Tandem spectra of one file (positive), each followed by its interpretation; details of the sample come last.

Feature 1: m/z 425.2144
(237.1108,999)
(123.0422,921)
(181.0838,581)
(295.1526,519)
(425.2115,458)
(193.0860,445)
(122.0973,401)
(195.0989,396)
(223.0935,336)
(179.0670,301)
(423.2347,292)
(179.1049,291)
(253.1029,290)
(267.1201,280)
Ion C20H34NaO8+, likely [M+Na]+ of C20H34O8; structure open. Eluted at 7.9 min.
Peaks:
425.2115 precursor
253.1029 C11H18NaO5+ (C9H16O3 lost)
223.0935 C10H16NaO4+
195.0989 C9H16NaO3+
193.0860 C11H13O3+
181.0838 C8H14NaO3+
179.0670 C8H12NaO3+

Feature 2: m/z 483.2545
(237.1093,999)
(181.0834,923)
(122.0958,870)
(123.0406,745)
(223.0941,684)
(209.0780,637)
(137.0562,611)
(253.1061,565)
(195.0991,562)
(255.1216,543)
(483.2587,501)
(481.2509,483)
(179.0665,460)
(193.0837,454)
Best ion formula, uncertain: C23H40NaO9+. A better scan would help confirm this. Eluted at 8.5 min.
Peaks:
483.2587 precursor
237.1093 C11H18NaO4+
209.0780 C9H14NaO4+
195.0991 C9H16NaO3+
193.0837 C9H14NaO3+
181.0834 C8H14NaO3+
179.0665 C8H12NaO3+
137.0562 C6H10NaO2+

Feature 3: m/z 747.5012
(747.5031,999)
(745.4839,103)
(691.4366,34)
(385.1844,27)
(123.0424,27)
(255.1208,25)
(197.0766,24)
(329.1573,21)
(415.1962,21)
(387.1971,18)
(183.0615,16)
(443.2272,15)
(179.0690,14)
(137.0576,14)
Mass differences fit C4H8 to 691.4366. Formula: undetermined. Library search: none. Eluted at 7.5 min.

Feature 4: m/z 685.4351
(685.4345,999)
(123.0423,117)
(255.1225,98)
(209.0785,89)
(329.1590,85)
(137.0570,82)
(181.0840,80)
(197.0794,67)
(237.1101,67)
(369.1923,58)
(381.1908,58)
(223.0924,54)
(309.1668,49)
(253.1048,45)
Best ion formula, uncertain: C42H63NaO4P+. This ion alone may not settle the call. Eluted at 8.7 min.

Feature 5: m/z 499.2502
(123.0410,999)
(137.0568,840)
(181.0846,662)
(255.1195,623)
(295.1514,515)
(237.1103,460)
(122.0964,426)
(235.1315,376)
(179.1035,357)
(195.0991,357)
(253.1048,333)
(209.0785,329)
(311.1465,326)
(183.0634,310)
Small ions: 122.0964 C8H12N+. Ranked ion formulas (unconfirmed): C23H40NaO10+ 0.08. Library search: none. Eluted at 7.7 min.

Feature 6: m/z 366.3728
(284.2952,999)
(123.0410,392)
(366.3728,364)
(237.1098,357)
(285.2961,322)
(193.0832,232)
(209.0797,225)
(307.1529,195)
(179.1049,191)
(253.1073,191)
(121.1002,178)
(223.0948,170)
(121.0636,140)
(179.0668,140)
Best ion formula, uncertain: C24H48NO+. Much of the strong signal is not assigned to this ion. Eluted at 7.3 min.

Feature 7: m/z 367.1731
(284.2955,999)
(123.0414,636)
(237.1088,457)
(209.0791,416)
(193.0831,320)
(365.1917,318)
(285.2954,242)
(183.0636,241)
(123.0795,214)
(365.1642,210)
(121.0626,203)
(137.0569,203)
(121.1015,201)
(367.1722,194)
Best ion formula, uncertain: C19H27O7+. A better scan would help confirm this. Much of the strong signal is not assigned to this ion. Eluted at 7.4 min.

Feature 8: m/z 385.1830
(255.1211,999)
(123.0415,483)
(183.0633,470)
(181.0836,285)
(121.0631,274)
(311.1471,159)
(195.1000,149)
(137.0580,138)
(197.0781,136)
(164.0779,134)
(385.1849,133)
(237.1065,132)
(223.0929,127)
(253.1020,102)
Best ion formula, uncertain: C17H30NaO8+. Eluted at 7.8 min.
Peaks:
385.1849 precursor
253.1020 C11H18NaO5+ (C6H12O3 lost)
223.0929 C10H16NaO4+ (C7H14O4 lost)
197.0781 C8H14NaO4+ (C9H16O4 lost)
181.0836 C8H14NaO3+
121.0631 C6H10NaO+

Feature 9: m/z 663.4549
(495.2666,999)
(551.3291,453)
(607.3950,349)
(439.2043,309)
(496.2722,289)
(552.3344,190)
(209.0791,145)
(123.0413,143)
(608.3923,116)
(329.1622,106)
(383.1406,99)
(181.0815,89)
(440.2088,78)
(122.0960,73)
Tentatively Tris(2,4-di-tert-butylphenyl)phosphate, CC(C)(C)c1ccc(OP(=O)(Oc2ccc(C(C)(C)C)cc2C(C)(C)C)Oc2ccc(C(C)(C)C)cc2C(C)(C)C)c(C(C)(C)C)c1 (C42H63O4P, [M+H]+). Eluted at 8.7 min.
Candidates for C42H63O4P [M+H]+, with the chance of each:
Tris(2,4-di-tert-butylphenyl)phosphate, CC(C)(C)c1ccc(OP(=O)(Oc2ccc(C(C)(C)C)cc2C(C)(C)C)Oc2ccc(C(C)(C)C)cc2C(C)(C)C)c(C(C)(C)C)c1 (0.50)
tris(3,5-ditert-butylphenyl) phosphate, CC(C)(C)c1cc(OP(=O)(Oc2cc(C(C)(C)C)cc(C(C)(C)C)c2)Oc2cc(C(C)(C)C)cc(C(C)(C)C)c2)cc(C(C)(C)C)c1 (0.04)
tris(3,4-ditert-butylphenyl) phosphate, CC(C)(C)c1ccc(OP(=O)(Oc2ccc(C(C)(C)C)c(C(C)(C)C)c2)Oc2ccc(C(C)(C)C)c(C(C)(C)C)c2)cc1C(C)(C)C (0.04)
tris(2,5-ditert-butylphenyl) phosphate, CC(C)(C)c1ccc(C(C)(C)C)c(OP(=O)(Oc2cc(C(C)(C)C)ccc2C(C)(C)C)Oc2cc(C(C)(C)C)ccc2C(C)(C)C)c1 (0.04)
other (0.38)
Peaks:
551.3291 C34H48O4P+ (C8H16 lost)
495.2666 C30H40O4P+ (C12H24 lost)
439.2043 C26H32O4P+
383.1406 C22H24O4P+

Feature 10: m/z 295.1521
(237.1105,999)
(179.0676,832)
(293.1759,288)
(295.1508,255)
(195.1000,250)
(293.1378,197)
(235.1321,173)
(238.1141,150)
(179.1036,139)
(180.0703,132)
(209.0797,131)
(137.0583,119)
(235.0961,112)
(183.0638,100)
Best ion formula, uncertain: C14H24NaO5+. Eluted at 8.2 min.

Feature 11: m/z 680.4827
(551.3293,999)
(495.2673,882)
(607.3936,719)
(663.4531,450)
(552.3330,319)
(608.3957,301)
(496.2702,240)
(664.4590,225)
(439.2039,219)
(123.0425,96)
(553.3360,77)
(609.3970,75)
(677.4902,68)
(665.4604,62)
[M+NH4]+ of C42H63O4P, probably Tris(2,4-di-tert-butylphenyl)phosphate, CC(C)(C)c1ccc(OP(=O)(Oc2ccc(C(C)(C)C)cc2C(C)(C)C)Oc2ccc(C(C)(C)C)cc2C(C)(C)C)c(C(C)(C)C)c1. Eluted at 8.7 min.
Candidates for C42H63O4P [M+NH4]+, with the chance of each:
Tris(2,4-di-tert-butylphenyl)phosphate, CC(C)(C)c1ccc(OP(=O)(Oc2ccc(C(C)(C)C)cc2C(C)(C)C)Oc2ccc(C(C)(C)C)cc2C(C)(C)C)c(C(C)(C)C)c1 (0.79)
other (0.21)
Peaks:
663.4531 C42H64O4P+ (NH3 lost)
607.3936 C38H56O4P+ (C4H11N lost)
551.3293 C34H48O4P+ (C8H19N lost)
495.2673 C30H40O4P+ (C12H27N lost)
439.2039 C26H32O4P+

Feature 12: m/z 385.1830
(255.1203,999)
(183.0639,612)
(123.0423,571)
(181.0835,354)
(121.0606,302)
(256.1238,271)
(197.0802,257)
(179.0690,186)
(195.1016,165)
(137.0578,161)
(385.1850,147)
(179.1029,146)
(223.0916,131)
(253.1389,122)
Best ion formula, uncertain: C17H30NaO8+. Eluted at 8.3 min.
Peaks:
385.1850 precursor
253.1389 C12H22NaO4+ (C5H8O4 lost)
197.0802 C10H13O4+ (C7H17NaO4 lost)
195.1016 C11H15O3+ (C6H15NaO5 lost)
183.0639 C9H11O4+
181.0835 C8H14NaO3+
179.1029 C9H16NaO2+
179.0690 C10H11O3+
137.0578 C6H10NaO2+

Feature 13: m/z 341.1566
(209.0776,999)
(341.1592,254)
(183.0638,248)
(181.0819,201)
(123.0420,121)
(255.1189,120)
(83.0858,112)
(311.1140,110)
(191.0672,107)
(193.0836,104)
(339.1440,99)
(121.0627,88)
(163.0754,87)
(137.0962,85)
Best ion formula, uncertain: C15H26NaO7+. This spectrum alone may not be enough to confirm it. Eluted at 7.8 min.
Peaks:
341.1592 precursor
255.1189 C11H20NaO5+ (C4H6O2 lost)
209.0776 C9H14NaO4+ (C6H12O3 lost)
193.0836 C9H14NaO3+ (C6H12O4 lost)
191.0672 C9H12NaO3+ (C6H14O4 lost)
181.0819 C8H14NaO3+ (C7H12O4 lost)
163.0754 C10H11O2+ (C5H15NaO5 lost)
137.0962 C9H13O+
121.0627 C6H10NaO+
83.0858 C6H11+

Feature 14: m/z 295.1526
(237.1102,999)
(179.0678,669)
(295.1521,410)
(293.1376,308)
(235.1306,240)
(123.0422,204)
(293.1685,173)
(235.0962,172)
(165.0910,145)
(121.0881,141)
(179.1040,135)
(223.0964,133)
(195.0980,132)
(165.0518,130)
Mass differences fit C2H4O2 to 235.1306. Formula: undetermined. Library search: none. Eluted at 7.6 min.

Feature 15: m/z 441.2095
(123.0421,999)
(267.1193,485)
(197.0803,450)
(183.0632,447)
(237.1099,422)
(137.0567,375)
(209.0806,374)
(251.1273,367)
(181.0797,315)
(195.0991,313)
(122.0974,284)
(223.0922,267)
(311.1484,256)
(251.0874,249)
Ion C20H34NaO9+, likely [M+Na]+ of C20H34O9; structure open. A better scan would help confirm this. Eluted at 8.2 min.
Peaks:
311.1484 C16H23O6+ (C4H11NaO3 lost)
267.1193 C12H20NaO5+ (C8H14O4 lost)
251.1273 C14H19O4+ (C6H15NaO5 lost)
251.0874 C11H16NaO5+ (C9H18O4 lost)
223.0922 C10H16NaO4+
209.0806 C11H13O4+
197.0803 C10H13O4+
195.0991 C9H16NaO3+
183.0632 C7H12NaO4+
137.0567 C6H10NaO2+

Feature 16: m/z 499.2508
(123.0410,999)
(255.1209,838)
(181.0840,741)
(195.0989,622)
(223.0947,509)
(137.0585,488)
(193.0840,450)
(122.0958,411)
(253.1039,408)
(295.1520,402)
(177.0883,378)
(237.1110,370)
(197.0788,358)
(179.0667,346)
Small ions: 122.0958 C8H12N+. Formula: undetermined. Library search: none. Eluted at 8.2 min.

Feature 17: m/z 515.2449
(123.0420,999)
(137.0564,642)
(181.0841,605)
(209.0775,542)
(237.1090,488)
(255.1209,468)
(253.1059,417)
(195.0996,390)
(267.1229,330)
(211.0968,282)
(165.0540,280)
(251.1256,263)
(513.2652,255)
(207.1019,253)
Best ion formula, uncertain: C23H40NaO11+. A better scan would help confirm this. Eluted at 8.3 min.
Peaks:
267.1229 C14H19O5+
237.1090 C11H18NaO4+
211.0968 C11H15O4+
209.0775 C9H14NaO4+
207.1019 C12H15O3+
165.0540 C9H9O3+
137.0564 C6H10NaO2+

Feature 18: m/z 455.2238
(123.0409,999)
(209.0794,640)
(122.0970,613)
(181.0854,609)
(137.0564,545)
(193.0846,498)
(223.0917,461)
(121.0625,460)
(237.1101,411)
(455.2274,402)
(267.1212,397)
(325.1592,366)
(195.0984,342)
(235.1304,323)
Ion C21H36NaO9+, likely [M+Na]+ of C21H36O9; structure open. A better scan would help confirm this. Eluted at 8.0 min.
Peaks:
455.2274 precursor
325.1592 C15H26NaO6+ (C6H10O3 lost)
223.0917 C10H16NaO4+
195.0984 C9H16NaO3+
181.0854 C10H13O3+
137.0564 C6H10NaO2+
121.0625 C6H10NaO+

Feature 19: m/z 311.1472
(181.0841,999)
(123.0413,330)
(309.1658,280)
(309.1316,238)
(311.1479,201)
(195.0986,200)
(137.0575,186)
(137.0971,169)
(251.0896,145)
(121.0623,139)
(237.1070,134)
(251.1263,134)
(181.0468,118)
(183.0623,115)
Best ion formula, uncertain: C14H24NaO6+. This spectrum alone may not be enough to confirm it. Eluted at 7.9 min.
Peaks:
311.1479 precursor
251.0896 C11H16NaO5+ (C3H8O lost)
195.0986 C9H16NaO3+ (C5H8O3 lost)
183.0623 C7H12NaO4+ (C7H12O2 lost)
181.0468 C7H10NaO4+ (C7H14O2 lost)
137.0575 C6H10NaO2+ (C8H14O4 lost)
121.0623 C6H10NaO+ (C8H14O5 lost)

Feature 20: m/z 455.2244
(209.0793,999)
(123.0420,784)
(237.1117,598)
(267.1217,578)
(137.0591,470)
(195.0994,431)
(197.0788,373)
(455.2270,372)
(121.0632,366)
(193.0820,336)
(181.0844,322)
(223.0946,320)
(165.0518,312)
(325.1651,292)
Ion C21H36NaO9+, likely [M+Na]+ of C21H36O9; structure open. Eluted at 8.6 min.
Peaks:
455.2270 precursor
325.1651 C17H25O6+ (C4H11NaO3 lost)
237.1117 C13H17O4+
195.0994 C9H16NaO3+
193.0820 C9H14NaO3+
165.0518 C7H10NaO3+
137.0591 C8H9O2+

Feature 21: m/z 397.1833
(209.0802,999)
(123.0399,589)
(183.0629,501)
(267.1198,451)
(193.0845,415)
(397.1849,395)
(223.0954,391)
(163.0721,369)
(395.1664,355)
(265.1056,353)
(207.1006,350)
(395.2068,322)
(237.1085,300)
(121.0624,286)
Best ion formula, uncertain: C18H30NaO8+. A better scan would help confirm this. Eluted at 7.7 min.
Peaks:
397.1849 precursor
265.1056 C12H18NaO5+ (C6H12O3 lost)
237.1085 C11H18NaO4+ (C7H12O4 lost)
209.0802 C11H13O4+ (C7H17NaO4 lost)
207.1006 C12H15O3+ (C6H15NaO5 lost)
183.0629 C7H12NaO4+
163.0721 C8H12NaO2+
121.0624 C6H10NaO+

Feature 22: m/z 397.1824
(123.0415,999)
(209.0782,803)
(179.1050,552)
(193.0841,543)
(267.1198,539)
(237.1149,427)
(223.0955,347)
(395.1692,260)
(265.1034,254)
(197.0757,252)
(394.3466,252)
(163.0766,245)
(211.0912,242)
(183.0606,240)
Ion C18H30NaO8+, likely [M+Na]+ of C18H30O8; structure open. A better scan would help confirm this. Eluted at 8.3 min.
Peaks:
265.1034 C12H18NaO5+ (C6H12O3 lost)
223.0955 C12H15O4+ (C6H15NaO4 lost)
209.0782 C9H14NaO4+ (C9H16O4 lost)

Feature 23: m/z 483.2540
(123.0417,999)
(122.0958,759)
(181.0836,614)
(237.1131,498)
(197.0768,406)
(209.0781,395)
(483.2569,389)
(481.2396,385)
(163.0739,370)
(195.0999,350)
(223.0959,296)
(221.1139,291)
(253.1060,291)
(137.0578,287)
Best ion formula, uncertain: C23H40NaO9+. A better scan would help confirm this. Eluted at 7.8 min.
Peaks:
483.2569 precursor
237.1131 C13H17O4+
223.0959 C12H15O4+
221.1139 C11H18NaO3+
209.0781 C9H14NaO4+
197.0768 C8H14NaO4+
181.0836 C8H14NaO3+
137.0578 C6H10NaO2+

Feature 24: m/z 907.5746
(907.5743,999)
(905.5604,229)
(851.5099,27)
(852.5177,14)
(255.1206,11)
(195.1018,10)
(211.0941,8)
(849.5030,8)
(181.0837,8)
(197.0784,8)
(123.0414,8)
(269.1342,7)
Best ion formula, uncertain: C48H84NaO14+. A better scan would help confirm this. Eluted at 7.4 min.

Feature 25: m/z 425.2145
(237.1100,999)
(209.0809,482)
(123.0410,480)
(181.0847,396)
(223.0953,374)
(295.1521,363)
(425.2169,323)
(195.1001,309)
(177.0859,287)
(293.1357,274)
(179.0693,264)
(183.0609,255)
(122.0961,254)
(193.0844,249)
Ion C20H34NaO8+, likely [M+Na]+ of C20H34O8; structure open. A better scan would help confirm this. Eluted at 8.5 min.
Peaks:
425.2169 precursor
293.1357 C14H22NaO5+ (C6H12O3 lost)
209.0809 C11H13O4+
183.0609 C7H12NaO4+
181.0847 C10H13O3+
179.0693 C10H11O3+

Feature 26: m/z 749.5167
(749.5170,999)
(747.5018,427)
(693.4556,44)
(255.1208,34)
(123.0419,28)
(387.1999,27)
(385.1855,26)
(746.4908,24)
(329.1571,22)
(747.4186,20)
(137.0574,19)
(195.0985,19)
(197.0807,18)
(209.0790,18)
Mass differences fit C4H8 to 693.4556. Ranked ion formulas (unconfirmed): C41H74NaO10+ 0.13. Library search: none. Eluted at 7.6 min.

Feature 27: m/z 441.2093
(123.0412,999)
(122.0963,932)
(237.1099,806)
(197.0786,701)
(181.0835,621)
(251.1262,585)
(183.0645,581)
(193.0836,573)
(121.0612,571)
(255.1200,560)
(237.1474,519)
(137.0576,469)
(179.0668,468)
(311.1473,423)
Ion C20H34NaO9+, likely [M+Na]+ of C20H34O9; structure open. A better scan would help confirm this. Eluted at 7.4 min.
Peaks:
197.0786 C8H14NaO4+
193.0836 C9H14NaO3+
183.0645 C9H11O4+
181.0835 C8H14NaO3+
179.0668 C8H12NaO3+
137.0576 C6H10NaO2+
121.0612 C6H10NaO+

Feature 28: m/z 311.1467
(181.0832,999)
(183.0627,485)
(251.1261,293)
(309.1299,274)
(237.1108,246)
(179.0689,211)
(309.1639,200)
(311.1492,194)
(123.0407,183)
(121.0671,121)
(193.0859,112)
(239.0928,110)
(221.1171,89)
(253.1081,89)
Best ion formula, uncertain: C14H24NaO6+. This spectrum alone may not be enough to confirm it. Eluted at 8.5 min.
Peaks:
311.1492 precursor
221.1171 C13H17O3+ (CH7NaO3 lost)
193.0859 C11H13O3+ (C3H11NaO3 lost)
183.0627 C7H12NaO4+ (C7H12O2 lost)
181.0832 C8H14NaO3+ (C6H10O3 lost)
179.0689 C8H12NaO3+ (C6H12O3 lost)

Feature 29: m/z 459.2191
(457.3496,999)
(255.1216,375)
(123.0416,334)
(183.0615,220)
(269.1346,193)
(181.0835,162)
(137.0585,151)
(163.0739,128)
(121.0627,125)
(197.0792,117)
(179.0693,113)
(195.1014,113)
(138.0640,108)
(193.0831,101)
Reads as magnesium adduct ion (MgC16H38N3O8Cl+). Eluted at 8.0 min.

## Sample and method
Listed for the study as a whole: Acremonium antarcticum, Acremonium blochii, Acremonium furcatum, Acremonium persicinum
Acquired on: impact HD
Study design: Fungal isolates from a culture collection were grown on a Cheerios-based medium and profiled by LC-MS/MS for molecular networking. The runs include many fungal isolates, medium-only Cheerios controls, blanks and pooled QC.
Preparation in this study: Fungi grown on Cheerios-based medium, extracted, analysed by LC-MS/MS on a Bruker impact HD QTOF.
Method: LC-MS/MS, Bruker impact HD
Medium: Cheerios-based medium
Project: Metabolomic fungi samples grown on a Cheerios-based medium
Tags: Metabolomic, fungi, Microbes, Cheerios
MassIVE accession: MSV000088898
